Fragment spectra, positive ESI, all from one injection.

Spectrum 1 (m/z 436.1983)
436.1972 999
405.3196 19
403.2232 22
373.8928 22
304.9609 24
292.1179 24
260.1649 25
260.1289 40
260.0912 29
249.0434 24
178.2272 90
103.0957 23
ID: Composition C22H30NO8+; not identified further. This scan alone may not settle the call. CE 20.

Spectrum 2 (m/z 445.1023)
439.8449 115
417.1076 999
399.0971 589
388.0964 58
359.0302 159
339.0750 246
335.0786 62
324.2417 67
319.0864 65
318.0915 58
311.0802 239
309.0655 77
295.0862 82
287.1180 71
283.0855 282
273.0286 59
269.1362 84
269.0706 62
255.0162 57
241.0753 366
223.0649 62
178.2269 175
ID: Losses from the precursor: CO to 417.1076, CH2O2 to 399.0971. Candidate ion formulas, none certain: C16H21N4O9S+, score 0.18. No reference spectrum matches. CE 20.

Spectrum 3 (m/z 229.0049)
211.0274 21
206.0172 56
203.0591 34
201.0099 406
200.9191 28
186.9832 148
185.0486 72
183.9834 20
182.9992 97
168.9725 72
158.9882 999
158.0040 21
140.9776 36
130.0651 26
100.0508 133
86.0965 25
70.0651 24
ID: Losses from the precursor: CO to 201.0099. No formula scored well. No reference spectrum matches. CE 25.

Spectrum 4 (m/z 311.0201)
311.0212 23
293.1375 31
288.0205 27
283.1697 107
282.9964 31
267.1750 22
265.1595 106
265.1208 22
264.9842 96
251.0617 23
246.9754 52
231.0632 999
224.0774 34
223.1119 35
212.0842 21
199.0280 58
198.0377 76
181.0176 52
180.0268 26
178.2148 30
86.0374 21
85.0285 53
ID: Losses from the precursor: SO3 to 231.0632. Small ions: 85.0285 C4H5O2+. No formula scored well. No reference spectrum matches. CE 25.

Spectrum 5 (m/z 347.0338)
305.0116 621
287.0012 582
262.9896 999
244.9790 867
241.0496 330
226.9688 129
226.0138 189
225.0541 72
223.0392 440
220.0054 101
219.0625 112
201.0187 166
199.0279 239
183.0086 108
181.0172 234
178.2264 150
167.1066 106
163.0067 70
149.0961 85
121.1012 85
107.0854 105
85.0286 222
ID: Small ions: 121.1012 C9H13+, 107.0854 C8H11+, 85.0286 C4H5O2+. No formula scored well. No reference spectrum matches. CE 25.

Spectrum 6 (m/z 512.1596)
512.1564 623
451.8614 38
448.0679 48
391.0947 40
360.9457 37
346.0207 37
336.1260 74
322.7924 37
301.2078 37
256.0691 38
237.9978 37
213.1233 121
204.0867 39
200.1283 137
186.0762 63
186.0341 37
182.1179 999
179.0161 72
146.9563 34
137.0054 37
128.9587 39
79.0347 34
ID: No formula scored well. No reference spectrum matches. CE 25.

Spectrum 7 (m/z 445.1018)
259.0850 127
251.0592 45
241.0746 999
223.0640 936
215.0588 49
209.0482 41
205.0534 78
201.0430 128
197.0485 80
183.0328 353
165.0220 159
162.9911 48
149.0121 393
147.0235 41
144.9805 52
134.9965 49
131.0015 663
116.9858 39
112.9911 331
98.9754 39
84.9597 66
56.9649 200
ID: Likely calcium adduct ion: CaC17H25O11+. Estimated probability 0.56. CE 60.

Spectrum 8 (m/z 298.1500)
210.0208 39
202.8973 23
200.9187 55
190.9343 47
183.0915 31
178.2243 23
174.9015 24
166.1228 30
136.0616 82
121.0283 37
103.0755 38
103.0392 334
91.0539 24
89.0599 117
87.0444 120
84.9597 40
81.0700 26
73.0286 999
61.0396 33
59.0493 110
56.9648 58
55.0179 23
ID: Best ion formula, uncertain: C11H24NO8+. The call may need more than this one scan. Estimated probability 0.78. CE 50.
Assigned peaks: 59.0493 = C3H7O+; 73.0286 = C3H5O2+; 87.0444 = C4H7O2+; 89.0599 = C4H9O2+; 103.0392 = C4H7O3+
Possible structures for C11H20O8 [M+NH4]+ (probability): 14% O=COCCOCCOCCOCCOCC(=O)O (in silico); 86% not listed

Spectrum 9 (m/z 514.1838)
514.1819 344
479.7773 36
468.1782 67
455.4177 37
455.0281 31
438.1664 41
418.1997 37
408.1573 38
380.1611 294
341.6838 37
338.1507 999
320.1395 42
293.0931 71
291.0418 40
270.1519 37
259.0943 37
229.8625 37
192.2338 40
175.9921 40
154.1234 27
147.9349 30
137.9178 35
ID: Losses from the precursor: C6H8O6 to 338.1507. No formula scored well. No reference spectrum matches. CE 40.

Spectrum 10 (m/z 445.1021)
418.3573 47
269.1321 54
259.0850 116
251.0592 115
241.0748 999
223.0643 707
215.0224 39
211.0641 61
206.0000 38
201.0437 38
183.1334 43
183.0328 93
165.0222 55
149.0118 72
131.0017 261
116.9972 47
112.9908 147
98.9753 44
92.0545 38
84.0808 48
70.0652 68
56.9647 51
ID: Likely calcium adduct ion: CaC17H25O11+. Estimated probability 0.56. CE 50.

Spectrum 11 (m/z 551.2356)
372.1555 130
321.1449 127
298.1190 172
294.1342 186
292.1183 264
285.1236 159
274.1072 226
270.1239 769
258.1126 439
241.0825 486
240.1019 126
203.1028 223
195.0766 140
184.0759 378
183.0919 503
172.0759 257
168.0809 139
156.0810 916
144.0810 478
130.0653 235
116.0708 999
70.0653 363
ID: Small ions: 156.0810 C11H10N+, 144.0810 C10H10N+, 130.0653 C9H8N+, 116.0708 C5H10NO2+, 70.0653 C4H8N+. Often a marker: 130.0653 (indole methylene), 70.0653 (proline immonium); isomers are possible. Candidate ion formulas, none certain: C25H35N4O10+, score 0.09. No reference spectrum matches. CE 40.

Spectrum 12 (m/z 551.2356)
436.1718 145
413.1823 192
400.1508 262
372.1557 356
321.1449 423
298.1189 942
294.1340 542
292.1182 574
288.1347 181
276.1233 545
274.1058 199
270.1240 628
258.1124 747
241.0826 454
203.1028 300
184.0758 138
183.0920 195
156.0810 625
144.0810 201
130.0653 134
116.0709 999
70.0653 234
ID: Composition C25H35N4O10+; not identified further. This scan alone may not settle the call. Estimated probability 0.97. CE 30.
Assigned peaks: 70.0653 = C4H8N+; 116.0709 = C5H10NO2+; 130.0653 = C9H8N+; 144.0810 = C10H10N+; 156.0810 = C11H10N+; 183.0920 = C12H11N2+; 184.0758 = C12H10NO+; 203.1028 = C8H15N2O4+; 241.0826 = C10H13N2O5+; 258.1124 = C15H16NO3+; 270.1240 = C15H16N3O2+; 276.1233 = C15H18NO4+; 288.1347 = C15H18N3O3+; 292.1182 = C15H18NO5+; 294.1340 = C15H20NO5+; 298.1189 = C16H16N3O3+; 321.1449 = C16H21N2O5+; 372.1557 = C19H22N3O5+; 400.1508 = C20H22N3O6+; 436.1718 = C20H26N3O8+

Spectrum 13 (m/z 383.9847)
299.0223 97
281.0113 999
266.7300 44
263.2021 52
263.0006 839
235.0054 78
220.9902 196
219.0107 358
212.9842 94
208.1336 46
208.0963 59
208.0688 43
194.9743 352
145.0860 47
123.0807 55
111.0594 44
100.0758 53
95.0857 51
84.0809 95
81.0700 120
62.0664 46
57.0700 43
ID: Small ions: 123.0807 C8H11O+, 100.0758 C5H10NO+, 95.0857 C7H11+, 84.0809 C5H10N+, 81.0700 C6H9+. No formula scored well. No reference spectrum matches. CE 40.

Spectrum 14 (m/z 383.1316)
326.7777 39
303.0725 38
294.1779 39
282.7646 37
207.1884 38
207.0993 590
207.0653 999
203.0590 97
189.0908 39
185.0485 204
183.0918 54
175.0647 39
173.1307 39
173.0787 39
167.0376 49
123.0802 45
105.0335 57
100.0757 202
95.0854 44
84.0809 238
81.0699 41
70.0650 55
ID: Losses from the precursor: C6H8O6 to 207.0993. Small ions: 100.0757 C5H10NO+, 84.0809 C5H10N+, 70.0650 C4H8N+. Often a marker: 84.0809 (lysine or pipecolate immonium); isomers are possible. No formula scored well. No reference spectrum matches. CE 40.

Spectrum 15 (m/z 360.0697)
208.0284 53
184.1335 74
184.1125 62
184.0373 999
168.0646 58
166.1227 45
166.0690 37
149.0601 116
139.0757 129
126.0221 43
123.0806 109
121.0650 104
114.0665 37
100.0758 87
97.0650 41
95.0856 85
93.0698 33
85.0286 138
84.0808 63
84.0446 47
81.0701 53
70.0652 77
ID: Losses from the precursor: C6H8O6 to 184.0373. Candidate ion formulas, none certain: C10H19NO11P+, score 0.58. If C10H19NO11P+: peaks explained: 184.0373 C4H11NO5P+, 149.0601 C9H9O2+, 139.0757 C8H11O2+, 123.0806 C8H11O+, 121.0650 C8H9O+, 97.0650 C6H9O+, 95.0856 C7H11+, 85.0286 C4H5O2+, 81.0701 C6H9+. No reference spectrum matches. CE 40.

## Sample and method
Species named by the depositors: Homo sapiens
Title: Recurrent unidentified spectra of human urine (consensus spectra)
